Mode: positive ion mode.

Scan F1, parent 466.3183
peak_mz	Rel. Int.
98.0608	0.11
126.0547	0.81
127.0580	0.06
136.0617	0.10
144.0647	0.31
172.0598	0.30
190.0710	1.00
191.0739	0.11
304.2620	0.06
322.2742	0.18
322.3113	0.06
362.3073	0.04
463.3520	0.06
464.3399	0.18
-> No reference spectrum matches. No formula scored well. Fragments with one fitting formula: 136.0617 C5H6N5+, 98.0608 C5H8NO+. Eluted at 6.8 min.

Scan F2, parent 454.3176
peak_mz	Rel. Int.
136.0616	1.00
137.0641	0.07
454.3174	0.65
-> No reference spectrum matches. No formula scored well. Eluted at 6.8 min.

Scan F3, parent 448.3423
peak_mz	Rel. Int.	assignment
116.0347	0.05	C4H6NO3+
128.0708	0.43	C6H10NO2+
136.0624	0.12
144.0665	0.05	C6H10NO3+
146.0806	1.00	C6H12NO3+
147.0848	0.07
152.0580	0.06
175.0705	0.07
195.0623	0.05
321.1681	0.05
346.3111	0.07	C23H40NO+ (loss of C4H6O3)
363.1780	0.07
446.3195	0.11
448.3430	0.71	C27H46NO4+ (precursor)
-> Tentative composition C27H46NO4+. Estimated probability 0.88. Eluted at 6.7 min.

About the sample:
Source given for the study: food metagenome
Mass spectrometer: maXis
Preparation in this study: Food samples extracted following Global FoodOmics protocol; analysed by untargeted LC-MS/MS on a maXis qTOF instrument; injection volume and dilution vary.
Method: dilution 1x
Material: avocado
Title: GFOP - subsets - Qemistree
Keywords: food, global foodomics
MassIVE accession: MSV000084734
